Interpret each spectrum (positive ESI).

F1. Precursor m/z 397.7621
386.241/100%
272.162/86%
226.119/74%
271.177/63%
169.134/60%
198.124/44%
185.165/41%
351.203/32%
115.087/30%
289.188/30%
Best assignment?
Small ions: 115.087 C5H11N2O+. RT 2.9 min.

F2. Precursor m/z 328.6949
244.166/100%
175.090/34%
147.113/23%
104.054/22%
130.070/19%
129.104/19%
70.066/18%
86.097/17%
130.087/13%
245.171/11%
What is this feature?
Small ions: 86.097 C5H12N+, 70.066 C4H8N+. Commonly read as 86.097 (leucine or isoleucine immonium), 70.066 (proline immonium), though other structures fit. RT 2.9 min.

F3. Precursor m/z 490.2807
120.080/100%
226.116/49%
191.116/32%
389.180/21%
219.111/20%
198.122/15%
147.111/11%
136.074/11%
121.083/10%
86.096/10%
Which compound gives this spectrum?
Small ions: 86.096 C5H12N+. RT 3.6 min.

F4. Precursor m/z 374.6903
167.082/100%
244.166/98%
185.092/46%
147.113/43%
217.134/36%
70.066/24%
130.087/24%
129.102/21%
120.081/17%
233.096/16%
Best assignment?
Small ions: 70.066 C4H8N+. Commonly read as 70.066 (proline immonium), though other structures fit. RT 3.0 min.

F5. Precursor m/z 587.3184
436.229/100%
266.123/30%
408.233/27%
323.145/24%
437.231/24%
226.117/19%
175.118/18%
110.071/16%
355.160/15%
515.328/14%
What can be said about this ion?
Not annotated. RT 3.5 min.

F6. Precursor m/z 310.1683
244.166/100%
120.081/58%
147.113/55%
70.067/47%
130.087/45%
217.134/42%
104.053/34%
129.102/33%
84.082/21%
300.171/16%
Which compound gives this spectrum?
Small ions: 84.082 C5H10N+, 70.067 C4H8N+. Commonly read as 84.082 (lysine or pipecolate immonium), 70.067 (proline immonium), though other structures fit. RT 2.9 min.

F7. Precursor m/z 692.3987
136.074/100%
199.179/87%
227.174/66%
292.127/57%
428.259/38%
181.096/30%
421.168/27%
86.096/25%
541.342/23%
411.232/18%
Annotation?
Small ions: 86.096 C5H12N+. Commonly read as 86.096 (leucine or isoleucine immonium), though other structures fit. RT 3.6 min.

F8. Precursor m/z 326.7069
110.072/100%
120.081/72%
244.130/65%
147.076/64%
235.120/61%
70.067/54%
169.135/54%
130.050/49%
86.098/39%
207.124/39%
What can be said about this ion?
Small ions: 86.098 C5H12N+, 70.067 C4H8N+. Commonly read as 86.098 (leucine or isoleucine immonium), 70.067 (proline immonium), though other structures fit. RT 3.1 min.

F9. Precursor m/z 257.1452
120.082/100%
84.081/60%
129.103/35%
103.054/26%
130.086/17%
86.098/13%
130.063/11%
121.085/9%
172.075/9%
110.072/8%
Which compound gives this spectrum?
Small ions: 86.098 C5H12N+, 84.081 C5H10N+. Commonly read as 84.081 (lysine or pipecolate immonium), though other structures fit. RT 2.9 min.

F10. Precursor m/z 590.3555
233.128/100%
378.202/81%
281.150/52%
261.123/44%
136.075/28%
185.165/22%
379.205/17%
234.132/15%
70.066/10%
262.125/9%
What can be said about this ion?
Ion C30H48N5O7+, likely [M+H]+ of C30H47N5O7; structure open. Likely class: Polypeptides. A better scan would help confirm this. Estimated probability 0.81. RT 3.5 min.
Peak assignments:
- 70.066: C4H8N+
- 136.075: C8H10NO+
- 185.165: C10H21N2O+
- 233.128: C13H17N2O2+
- 261.123: C14H17N2O3+
- 378.202: C19H28N3O5+

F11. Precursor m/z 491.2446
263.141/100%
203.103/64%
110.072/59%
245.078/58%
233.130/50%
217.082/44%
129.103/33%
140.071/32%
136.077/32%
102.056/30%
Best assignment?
Best ion formula, uncertain: C24H35N4O7+. This spectrum alone may not be enough to confirm it. Estimated probability 0.60. RT 3.3 min.
Peak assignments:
- 102.056: C4H8NO2+
- 110.072: C5H8N3+
- 129.103: C6H13N2O+
- 136.077: C8H10NO+
- 140.071: C7H10NO2+
- 203.103: C8H15N2O4+
- 217.082: C8H13N2O5+

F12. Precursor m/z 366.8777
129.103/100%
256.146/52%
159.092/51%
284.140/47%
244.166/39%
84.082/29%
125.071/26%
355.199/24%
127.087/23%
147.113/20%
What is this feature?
Small ions: 84.082 C5H10N+. Commonly read as 84.082 (lysine or pipecolate immonium), though other structures fit. RT 3.0 min.

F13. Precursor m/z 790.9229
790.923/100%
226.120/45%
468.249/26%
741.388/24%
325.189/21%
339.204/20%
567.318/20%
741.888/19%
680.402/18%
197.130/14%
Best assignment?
Unassigned. RT 3.4 min.

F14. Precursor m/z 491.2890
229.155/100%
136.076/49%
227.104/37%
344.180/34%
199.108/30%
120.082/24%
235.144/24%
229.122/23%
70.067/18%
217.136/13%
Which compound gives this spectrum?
Best ion formula, uncertain: C25H39N4O6+. Estimated probability 0.57. RT 3.2 min.
Peak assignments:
- 120.082: C8H10N+
- 136.076: C8H10NO+
- 199.108: C9H15N2O3+
- 229.122: C15H17O2+
- 235.144: C13H19N2O2+
- 344.180: C15H26N3O6+ loss of C10H13N

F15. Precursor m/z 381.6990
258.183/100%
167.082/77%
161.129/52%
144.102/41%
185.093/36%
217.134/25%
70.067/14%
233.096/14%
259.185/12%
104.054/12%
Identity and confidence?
Small ions: 70.067 C4H8N+. RT 3.3 min.

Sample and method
Source: Mus musculus
MS platform: impact
Study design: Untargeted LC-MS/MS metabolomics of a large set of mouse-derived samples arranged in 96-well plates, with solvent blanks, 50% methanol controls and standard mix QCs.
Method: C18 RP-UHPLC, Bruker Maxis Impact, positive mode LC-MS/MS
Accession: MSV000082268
